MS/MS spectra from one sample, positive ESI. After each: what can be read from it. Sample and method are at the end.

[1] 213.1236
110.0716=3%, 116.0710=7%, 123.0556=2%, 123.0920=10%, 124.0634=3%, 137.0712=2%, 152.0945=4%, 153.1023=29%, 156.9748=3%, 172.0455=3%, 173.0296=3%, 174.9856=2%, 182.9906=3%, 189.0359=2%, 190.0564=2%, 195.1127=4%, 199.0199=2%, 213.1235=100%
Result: Ion C10H17N2O3+, likely [M+H]+ of C10H16N2O3; structure open. Elutes at 18 s.
Peak assignments: 116.0710 C5H10NO2+ loss of C5H7NO | 123.0556 C6H7N2O+ loss of C4H10O2 | 123.0920 C7H11N2+ loss of C3H6O3 | 124.0634 C6H8N2O+• | 137.0712 C7H9N2O+ loss of C3H8O2 | 152.0945 C8H12N2O+• | 153.1023 C8H13N2O+ loss of C2H4O2 | 195.1127 C10H15N2O2+ loss of H2O | 213.1235 C10H17N2O3+ (precursor)

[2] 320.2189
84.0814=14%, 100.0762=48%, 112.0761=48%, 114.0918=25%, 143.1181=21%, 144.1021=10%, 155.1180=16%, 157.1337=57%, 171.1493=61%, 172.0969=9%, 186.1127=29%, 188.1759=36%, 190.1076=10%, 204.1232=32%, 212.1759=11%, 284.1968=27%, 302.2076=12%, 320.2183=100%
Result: Ion C14H30N3O5+, likely [M+H]+ of C14H29N3O5; structure open. Elutes at 18 s.
Peak assignments: 84.0814 C5H10N+ | 100.0762 C5H10NO+ | 112.0761 C6H10NO+ | 114.0918 C6H12NO+ | 143.1181 C7H15N2O+ | 144.1021 C7H14NO2+ | 155.1180 C8H15N2O+ | 157.1337 C8H17N2O+ | 171.1493 C9H19N2O+ | 172.0969 C8H14NO3+ | 186.1127 C9H16NO3+ | 188.1759 C9H22N3O+ | 190.1076 C8H16NO4+ | 204.1232 C9H18NO4+ | 212.1759 C11H22N3O+ | 284.1968 C14H26N3O3+ loss of 2 H2O | 302.2076 C14H28N3O4+ loss of H2O | 320.2183 C14H30N3O5+ (precursor)

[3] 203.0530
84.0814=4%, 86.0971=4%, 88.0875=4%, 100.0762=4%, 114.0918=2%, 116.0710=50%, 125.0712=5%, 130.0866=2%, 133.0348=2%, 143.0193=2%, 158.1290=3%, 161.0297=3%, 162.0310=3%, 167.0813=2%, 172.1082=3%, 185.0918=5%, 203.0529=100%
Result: Best ion formula, uncertain: C6H12NaO6+. A better scan would help confirm this. Elutes at 19 s.

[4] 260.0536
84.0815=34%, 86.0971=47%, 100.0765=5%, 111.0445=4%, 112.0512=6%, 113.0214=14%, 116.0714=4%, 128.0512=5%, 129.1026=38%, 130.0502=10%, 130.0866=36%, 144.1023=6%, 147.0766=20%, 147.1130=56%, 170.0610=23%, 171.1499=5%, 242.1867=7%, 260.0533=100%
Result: Small ions: 130.0502 C5H8NO3+, 116.0714 C5H10NO2+, 111.0445 C6H7O2+, 100.0765 C5H10NO+. Elutes at 19 s.

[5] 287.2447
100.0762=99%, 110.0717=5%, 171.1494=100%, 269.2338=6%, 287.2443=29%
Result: [M+H]+ of C14H30N4O2, probably N1,N12-Diacetylspermine, CC(=O)NCCCNCCCCNCCCNC(C)=O. Class: Carboximidic acids and derivatives. Elutes at 19 s.
Peak assignments: 100.0762 C5H10NO+ from *CCCNC(C)=O | 110.0717 C5H8N3+ | 171.1494 C9H19N2O+ from *CCCCNCCCNC(C)=O | 269.2338 C14H29N4O+ loss of H2O | 287.2443 C14H31N4O2+ (precursor)
Chance of each structure for C14H30N4O2 [M+H]+: N1,N12-Diacetylspermine, CC(=O)NCCCNCCCCNCCCNC(C)=O 0.73 | none of these 0.27

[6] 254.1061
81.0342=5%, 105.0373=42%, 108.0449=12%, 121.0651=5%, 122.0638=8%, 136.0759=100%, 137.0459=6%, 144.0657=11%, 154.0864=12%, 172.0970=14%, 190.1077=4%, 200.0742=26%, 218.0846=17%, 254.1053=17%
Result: Candidate ion formulas, none certain: C9H20NO5S+ 0.79. The first would be C9H19NO5S as [M+H]+. Assuming C9H20NO5S+: fragments: 218.0846 C9H16NO3S+, 200.0742 C9H14NO2S+, 190.1077 C8H16NO4+, 172.0970 C8H14NO3+, 154.0864 C8H12NO2+, 144.0657 C6H10NO3+, 136.0759 C8H10NO+, 122.0638 C4H12NOS+, 121.0651 C8H9O+, 108.0449 C6H6NO+, 105.0373 C4H9OS+, 81.0342 C5H5O+. Precursor loses 2 H2O to 218.0846, 3 H2O to 200.0742. Elutes at 20 s.

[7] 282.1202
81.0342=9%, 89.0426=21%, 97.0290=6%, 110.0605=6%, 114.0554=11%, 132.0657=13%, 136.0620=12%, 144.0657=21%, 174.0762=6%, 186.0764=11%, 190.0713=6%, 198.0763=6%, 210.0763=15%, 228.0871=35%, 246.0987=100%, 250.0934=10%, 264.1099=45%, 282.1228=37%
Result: Ion C10H20NO8+, likely [M+H]+ of C10H19NO8; structure open. A better scan would help confirm this. Elutes at 21 s.
Peak assignments: 81.0342 C5H5O+ | 97.0290 C5H5O2+ | 110.0605 C6H8NO+ | 114.0554 C5H8NO2+ | 132.0657 C5H10NO3+ | 144.0657 C6H10NO3+ | 174.0762 C7H12NO4+ | 186.0764 C8H12NO4+ loss of C2H8O4 | 190.0713 C7H12NO5+ loss of C3H8O3 | 198.0763 C9H12NO4+ loss of CH8O4 | 210.0763 C10H12NO4+ loss of H8O4 | 228.0871 C10H14NO5+ loss of 3 H2O | 246.0987 C10H16NO6+ loss of 2 H2O | 250.0934 C9H16NO7+ loss of CH4O

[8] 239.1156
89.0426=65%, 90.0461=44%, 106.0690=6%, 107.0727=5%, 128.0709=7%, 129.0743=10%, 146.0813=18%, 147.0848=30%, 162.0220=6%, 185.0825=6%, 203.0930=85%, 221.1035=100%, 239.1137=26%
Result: Best ion formula, uncertain: C9H20NO4S+. The selected precursor is its M+1 isotope peak. Elutes at 21 s.

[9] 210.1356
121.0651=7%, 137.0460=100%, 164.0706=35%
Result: Best ion formula, uncertain: C9H16N5O+. Elutes at 22 s.
Peak assignments: 137.0460 C5H5N4O+ loss of C4H11N

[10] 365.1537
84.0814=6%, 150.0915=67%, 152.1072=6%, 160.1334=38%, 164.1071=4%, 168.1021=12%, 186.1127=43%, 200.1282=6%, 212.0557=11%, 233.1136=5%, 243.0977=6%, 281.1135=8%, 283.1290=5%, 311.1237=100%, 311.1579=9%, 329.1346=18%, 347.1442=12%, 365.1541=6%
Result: Ion C14H25N2O9+, likely [M+H]+ of C14H24N2O9; structure open. A better scan would help confirm this. Elutes at 23 s.
Peak assignments: 84.0814 C5H10N+ | 150.0915 C9H12NO+ | 152.1072 C9H14NO+ | 160.1334 C8H18NO2+ | 164.1071 C10H14NO+ | 168.1021 C9H14NO2+ | 186.1127 C9H16NO3+ | 200.1282 C10H18NO3+ | 233.1136 C9H17N2O5+ | 243.0977 C10H15N2O5+ | 281.1135 C13H17N2O5+ loss of CH8O4 | 283.1290 C13H19N2O5+ loss of CH6O4 | 311.1237 C14H19N2O6+ loss of 3 H2O | 329.1346 C14H21N2O7+ loss of 2 H2O | 347.1442 C14H23N2O8+ loss of H2O | 365.1541 C14H25N2O9+ (precursor)

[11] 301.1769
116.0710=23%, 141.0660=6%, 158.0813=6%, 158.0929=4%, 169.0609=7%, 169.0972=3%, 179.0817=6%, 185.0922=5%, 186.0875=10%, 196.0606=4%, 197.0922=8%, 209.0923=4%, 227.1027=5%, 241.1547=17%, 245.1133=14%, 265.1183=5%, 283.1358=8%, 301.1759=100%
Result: Small ions: 169.0609 C7H9N2O3+, 141.0660 C6H9N2O2+, 116.0710 C5H10NO2+. Elutes at 24 s.

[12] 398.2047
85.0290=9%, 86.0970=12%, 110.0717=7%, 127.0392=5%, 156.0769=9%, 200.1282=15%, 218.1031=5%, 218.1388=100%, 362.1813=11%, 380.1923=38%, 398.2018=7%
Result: Best ion formula, uncertain: C22H28N3O4+. Elutes at 24 s.
Peak assignments: 85.0290 C4H5O2+ | 86.0970 C5H12N+ | 110.0717 C5H8N3+ | 127.0392 C6H7O3+ | 156.0769 C6H10N3O2+ | 200.1282 C10H18NO3+ | 218.1388 C10H20NO4+

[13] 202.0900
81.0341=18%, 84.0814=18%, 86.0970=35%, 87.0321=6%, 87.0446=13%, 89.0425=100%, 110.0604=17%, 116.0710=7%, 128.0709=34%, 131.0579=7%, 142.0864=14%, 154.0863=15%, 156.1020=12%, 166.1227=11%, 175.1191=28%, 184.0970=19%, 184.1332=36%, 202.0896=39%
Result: Best ion formula, uncertain: C9H16NO2S+. Possibly formed in the source. Elutes at 24 s.
Peak assignments: 81.0341 C5H5O+ | 84.0814 C5H10N+ | 86.0970 C5H12N+ | 87.0446 C4H7O2+ | 89.0425 C4H9S+ | 110.0604 C6H8NO+ loss of C3H8OS | 116.0710 C5H10NO2+ loss of C4H6S | 128.0709 C6H10NO2+ loss of C3H6S | 142.0864 C7H12NO2+ loss of C2H4S | 154.0863 C8H12NO2+ loss of CH4S | 156.1020 C8H14NO2+ loss of CH2S | 202.0896 C9H16NO2S+ (precursor)

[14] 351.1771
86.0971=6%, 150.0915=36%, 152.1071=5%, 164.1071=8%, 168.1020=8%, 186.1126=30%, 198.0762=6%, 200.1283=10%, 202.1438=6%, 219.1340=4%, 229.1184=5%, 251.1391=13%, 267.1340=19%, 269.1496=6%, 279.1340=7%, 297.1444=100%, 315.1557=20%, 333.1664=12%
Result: Ion C14H27N2O8+, likely [M+H]+ of C14H26N2O8; structure open. Elutes at 25 s.
Peak assignments: 86.0971 C5H12N+ | 150.0915 C9H12NO+ | 152.1071 C9H14NO+ | 164.1071 C10H14NO+ | 168.1020 C9H14NO2+ | 186.1126 C9H16NO3+ | 200.1283 C10H18NO3+ | 202.1438 C10H20NO3+ | 219.1340 C9H19N2O4+ | 229.1184 C10H17N2O4+ | 251.1391 C13H19N2O3+ | 267.1340 C13H19N2O4+ loss of CH8O4 | 269.1496 C13H21N2O4+ loss of CH6O4 | 279.1340 C14H19N2O4+ loss of H8O4 | 297.1444 C14H21N2O5+ loss of 3 H2O | 315.1557 C14H23N2O6+ loss of 2 H2O | 333.1664 C14H25N2O7+ loss of H2O

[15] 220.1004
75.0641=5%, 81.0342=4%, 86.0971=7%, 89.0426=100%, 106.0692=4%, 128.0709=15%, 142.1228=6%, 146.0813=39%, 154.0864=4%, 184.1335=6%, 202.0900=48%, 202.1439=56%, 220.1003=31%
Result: Ion C9H18NO3S+, likely [M+H]+ of C9H17NO3S; structure open. Elutes at 25 s.
Peak assignments: 81.0342 C5H5O+ | 86.0971 C5H12N+ | 89.0426 C4H9S+ | 106.0692 C4H12NS+ | 128.0709 C6H10NO2+ loss of C3H8OS | 142.1228 C8H16NO+ loss of CH2O2S | 146.0813 C6H12NO3+ loss of C3H6S | 154.0864 C8H12NO2+ loss of CH6OS | 202.0900 C9H16NO2S+ loss of H2O | 220.1003 C9H18NO3S+ (precursor)
Chance of each structure for C9H17NO3S [M+H]+: 5-(3-methylsulfanylpropylamino)-5-oxopentanoic acid, CSCCCNC(=O)CCCC(=O)O 0.41 | none of these 0.59

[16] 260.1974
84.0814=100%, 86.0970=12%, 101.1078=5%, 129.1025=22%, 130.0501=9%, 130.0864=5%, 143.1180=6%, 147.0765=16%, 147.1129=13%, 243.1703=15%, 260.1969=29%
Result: [M+H]+ of C12H25N3O3; a weak lead is H-Lys-Leu-OH, CC(C)CC(NC(=O)C(N)CCCCN)C(=O)O or something close to it. Elutes at 26 s.
Peak assignments: 84.0814 C5H10N+ | 86.0970 C5H12N+ | 101.1078 C5H13N2+ | 129.1025 C6H13N2O+ | 130.0501 C5H8NO3+ | 130.0864 C6H12NO2+ | 143.1180 C7H15N2O+ | 147.0765 C5H11N2O3+ | 147.1129 C6H15N2O2+ | 243.1703 C12H23N2O3+ loss of NH3 | 260.1969 C12H26N3O3+ (precursor)
Chance of each structure for C12H25N3O3 [M+H]+: H-Lys-Leu-OH, CC(C)CC(NC(=O)C(N)CCCCN)C(=O)O 0.57 | Lysyl-Isoleucine, CCC(C)C(NC(=O)C(N)CCCCN)C(=O)O 0.04 | none of these 0.39

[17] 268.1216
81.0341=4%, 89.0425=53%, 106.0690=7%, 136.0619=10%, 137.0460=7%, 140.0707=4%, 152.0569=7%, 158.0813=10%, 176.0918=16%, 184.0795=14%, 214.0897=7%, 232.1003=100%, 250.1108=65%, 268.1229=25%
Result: Ion C10H22NO5S+, likely [M+H]+ of C10H21NO5S; structure open. Class: Organooxygen compounds. Elutes at 26 s.
Peak assignments: 81.0341 C5H5O+ | 89.0425 C4H9S+ | 106.0690 C4H12NS+ | 140.0707 C7H10NO2+ | 158.0813 C7H12NO3+ | 176.0918 C7H14NO4+ loss of C3H8OS | 184.0795 C9H14NOS+ loss of CH8O4 | 214.0897 C10H16NO2S+ loss of 3 H2O | 232.1003 C10H18NO3S+ loss of 2 H2O | 250.1108 C10H20NO4S+ loss of H2O | 268.1229 C10H22NO5S+ (precursor)
Chance of each structure for C10H21NO5S [M+H]+: CSCCCNC(C=O)C(O)C(O)C(O)CO 0.32 | CSCCCNCC(=O)C(O)C(O)C(O)CO (in silico) 0.12 | none of these 0.56

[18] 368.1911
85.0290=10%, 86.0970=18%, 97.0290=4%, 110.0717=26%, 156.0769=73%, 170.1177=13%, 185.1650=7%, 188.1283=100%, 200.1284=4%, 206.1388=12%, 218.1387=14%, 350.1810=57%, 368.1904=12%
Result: Best ion formula, uncertain: C15H30NO9+. The call may need more than this one scan. Elutes at 26 s.
Peak assignments: 85.0290 C4H5O2+ | 97.0290 C5H5O2+ | 170.1177 C9H16NO2+ | 188.1283 C9H18NO3+ | 200.1284 C10H18NO3+ | 206.1388 C9H20NO4+ | 218.1387 C10H20NO4+ | 350.1810 C15H28NO8+ loss of H2O | 368.1904 C15H30NO9+ (precursor)

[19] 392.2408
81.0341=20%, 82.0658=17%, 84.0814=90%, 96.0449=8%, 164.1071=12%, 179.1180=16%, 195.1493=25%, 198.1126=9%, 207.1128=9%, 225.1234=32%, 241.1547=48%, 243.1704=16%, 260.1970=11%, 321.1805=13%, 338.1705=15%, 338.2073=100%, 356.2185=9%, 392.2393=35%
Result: Small ions: 96.0449 C5H6NO+, 84.0814 C5H10N+, 82.0658 C5H8N+, 81.0341 C5H5O+. Elutes at 26 s.

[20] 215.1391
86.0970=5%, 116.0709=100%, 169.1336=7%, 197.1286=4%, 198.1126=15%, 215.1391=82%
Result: [M+H]+ of C10H18N2O3; a weak lead is Valylproline, CC(C)C(N)C(=O)N1CCCC1C(=O)O or something close to it. Elutes at 26 s.
Peak assignments: 86.0970 C5H12N+ | 116.0709 C5H10NO2+ loss of C5H9NO | 169.1336 C9H17N2O+ loss of CH2O2 | 197.1286 C10H17N2O2+ loss of H2O | 198.1126 C10H16NO3+ loss of NH3 | 215.1391 C10H19N2O3+ (precursor)

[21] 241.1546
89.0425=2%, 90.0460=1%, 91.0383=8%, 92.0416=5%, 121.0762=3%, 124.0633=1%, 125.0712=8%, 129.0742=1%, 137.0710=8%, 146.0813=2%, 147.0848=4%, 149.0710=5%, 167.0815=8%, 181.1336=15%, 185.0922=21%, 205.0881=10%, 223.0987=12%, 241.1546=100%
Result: [M+H]+ of C12H20N2O3; a weak lead is Pirbuterol, CC(C)(C)NCC(O)c1ccc(O)c(CO)n1 or something close to it. Elutes at 26 s.
Peak assignments: 91.0383 C3H7O3+ | 121.0762 C7H9N2+ | 125.0712 C6H9N2O+ | 137.0710 C7H9N2O+ | 146.0813 C6H12NO3+ loss of C6H9N | 167.0815 C8H11N2O2+ loss of C4H10O | 181.1336 C10H17N2O+ loss of C2H4O2 | 185.0922 C8H13N2O3+ loss of C4H8 | 241.1546 C12H21N2O3+ (precursor)

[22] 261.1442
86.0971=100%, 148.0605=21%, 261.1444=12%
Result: Likely Leu-Glu, CC(C)CC(N)C(=O)NC(CCC(=O)O)C(=O)O or a close isomer (C11H20N2O5, [M+H]+). Class: Carboxylic acids and derivatives. Elutes at 27 s.
Peak assignments: 86.0971 C5H12N+ | 148.0605 C5H10NO4+ | 261.1444 C11H21N2O5+ (precursor)
Chance of each structure for C11H20N2O5 [M+H]+: Leu-Glu, CC(C)CC(N)C(=O)NC(CCC(=O)O)C(=O)O 0.88 | none of these 0.12

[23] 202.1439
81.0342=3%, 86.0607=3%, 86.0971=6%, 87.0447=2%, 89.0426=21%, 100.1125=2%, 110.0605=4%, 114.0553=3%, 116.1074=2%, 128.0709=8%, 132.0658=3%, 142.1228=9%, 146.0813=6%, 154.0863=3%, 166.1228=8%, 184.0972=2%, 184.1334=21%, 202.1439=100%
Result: Best ion formula, uncertain: C10H20NO3+. Elutes at 27 s.
Peak assignments: 81.0342 C5H5O+ | 86.0607 C4H8NO+ | 86.0971 C5H12N+ | 87.0447 C4H7O2+ | 100.1125 C6H14N+ | 110.0605 C6H8NO+ loss of C4H12O2 | 114.0553 C5H8NO2+ loss of C5H12O | 116.1074 C6H14NO+ loss of C4H6O2 | 128.0709 C6H10NO2+ loss of C4H10O | 132.0658 C5H10NO3+ loss of C5H10 | 142.1228 C8H16NO+ loss of C2H4O2 | 146.0813 C6H12NO3+ loss of C4H8 | 154.0863 C8H12NO2+ loss of C2H8O | 166.1228 C10H16NO+ loss of 2 H2O | 184.1334 C10H18NO2+ loss of H2O | 202.1439 C10H20NO3+ (precursor)

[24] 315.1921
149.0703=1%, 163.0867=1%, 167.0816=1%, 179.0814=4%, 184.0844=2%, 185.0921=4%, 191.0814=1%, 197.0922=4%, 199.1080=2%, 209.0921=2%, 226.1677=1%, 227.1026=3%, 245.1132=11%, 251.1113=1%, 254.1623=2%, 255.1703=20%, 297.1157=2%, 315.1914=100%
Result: Candidate ion formulas, none certain: C15H27N2O5+ 0.65. The first would be C15H26N2O5 as [M+H]+. Assuming C15H27N2O5+: fragment formulas: 255.1703 C13H23N2O3+, 245.1132 C10H17N2O5+, 227.1026 C10H15N2O4+, 199.1080 C9H15N2O3+, 197.0922 C9H13N2O3+, 185.0921 C8H13N2O3+, 167.0816 C8H11N2O2+, 163.0867 C9H11N2O+, 149.0703 C8H9N2O+. Precursor loses C2H4O2 to 255.1703. Elutes at 27 s.

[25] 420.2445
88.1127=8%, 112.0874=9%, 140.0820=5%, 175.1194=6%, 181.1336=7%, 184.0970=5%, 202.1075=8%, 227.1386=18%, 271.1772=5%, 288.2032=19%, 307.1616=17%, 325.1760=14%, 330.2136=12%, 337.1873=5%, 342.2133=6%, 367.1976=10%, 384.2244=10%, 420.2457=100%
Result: Candidate ion formulas, none certain: C17H34N5O7+ 0.13. Precursor loses 2 H2O to 384.2244, C5H8O4 to 288.2032. Small ions: 140.0820 C6H10N3O+, 88.1127 C5H14N+. Elutes at 28 s.

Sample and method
Organism: Mus musculus
Instrument: Q Exactive
Preparation in this study: Extraction with Phree phospholipid removal kit; LC-MS/MS on Q Exactive.
Study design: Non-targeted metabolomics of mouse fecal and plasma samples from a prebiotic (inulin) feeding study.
Treatment: inulin prebiotic
Extract: Phree phospholipid removal kit
Material: feces
Title: Plasma and Fecal Samples
